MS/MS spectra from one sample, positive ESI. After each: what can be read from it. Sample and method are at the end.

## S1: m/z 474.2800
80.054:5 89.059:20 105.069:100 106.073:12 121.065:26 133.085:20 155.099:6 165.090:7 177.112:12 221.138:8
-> Small ions: 105.069 C8H9+, 89.059 C4H9O2+. Formula: undetermined. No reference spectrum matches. Observed at 10.4 min.

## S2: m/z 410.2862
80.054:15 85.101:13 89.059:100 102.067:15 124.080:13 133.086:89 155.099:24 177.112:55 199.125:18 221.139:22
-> Small ions: 89.059 C4H9O2+, 85.101 C6H13+. Formula: undetermined. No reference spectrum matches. Observed at 11.4 min.

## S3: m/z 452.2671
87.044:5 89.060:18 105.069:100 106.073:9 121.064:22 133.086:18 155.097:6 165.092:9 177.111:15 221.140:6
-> Small ions: 105.069 C8H9+, 89.060 C4H9O2+, 87.044 C4H7O2+. Formula: undetermined. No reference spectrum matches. Observed at 10.4 min.

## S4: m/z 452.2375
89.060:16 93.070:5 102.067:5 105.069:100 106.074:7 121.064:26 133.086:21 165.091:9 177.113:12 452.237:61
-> Tentative formulas, best first: C18H40NNaO8P+, score 0.79; C22H34N3O7+, score 0.09. The first would be C18H40NO8P as [M+Na]+. Under C18H40NNaO8P+: fragments: 177.113 C8H17O4+, 165.091 C10H13O2+, 133.086 C6H13O3+, 121.064 C8H9O+, 105.069 C8H9+, 93.070 C7H9+, 89.060 C4H9O2+. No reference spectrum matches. Observed at 10.3 min.

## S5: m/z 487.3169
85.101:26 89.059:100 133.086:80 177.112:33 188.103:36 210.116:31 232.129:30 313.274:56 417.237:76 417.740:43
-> Small ions: 89.059 C4H9O2+, 85.101 C6H13+. Tentative formulas, best first: C26H48O6P+, score 0.35. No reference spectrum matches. Observed at 11.5 min.

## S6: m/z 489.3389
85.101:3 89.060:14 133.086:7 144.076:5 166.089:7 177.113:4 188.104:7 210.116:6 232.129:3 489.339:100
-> Small ions: 89.060 C4H9O2+, 85.101 C6H13+. Formula: undetermined. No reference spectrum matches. Observed at 11.5 min.

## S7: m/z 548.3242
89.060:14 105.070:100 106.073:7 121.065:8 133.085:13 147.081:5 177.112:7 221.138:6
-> Small ions: 121.065 C8H9O+, 105.070 C8H9+, 89.060 C4H9O2+. Formula: undetermined. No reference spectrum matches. Observed at 12.1 min.

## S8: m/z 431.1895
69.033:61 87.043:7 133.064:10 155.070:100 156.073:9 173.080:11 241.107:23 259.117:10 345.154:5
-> [M+H]+ of C20H30O10; best candidate, uncertain: CC1CC(=O)OC(C)CC(=O)OC(C)CC(=O)OC(C)CC(=O)OC(C)CC(=O)O1. Observed at 9.8 min.
Annotated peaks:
- m/z 345.154 C16H25O8+ (loss of C4H6O2)
- m/z 259.117 C12H19O6+
- m/z 241.107 C12H17O5+
- m/z 173.080 C8H13O4+
- m/z 155.070 C8H11O3+
- m/z 133.064 C9H9O+
- m/z 87.043 C4H7O2+
- m/z 69.033 C4H5O+
Ranked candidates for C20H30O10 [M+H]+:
- CC1CC(=O)OC(C)CC(=O)OC(C)CC(=O)OC(C)CC(=O)OC(C)CC(=O)O1 (56%)
- not listed (44%)

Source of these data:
Source: Burkholderia cenocepacia
Instrument: impact II
Medium: M9 minimal medium
Method: positive mode, impact II
Strain: J2315
Genotype: wild type
Extract: ethyl acetate
Project: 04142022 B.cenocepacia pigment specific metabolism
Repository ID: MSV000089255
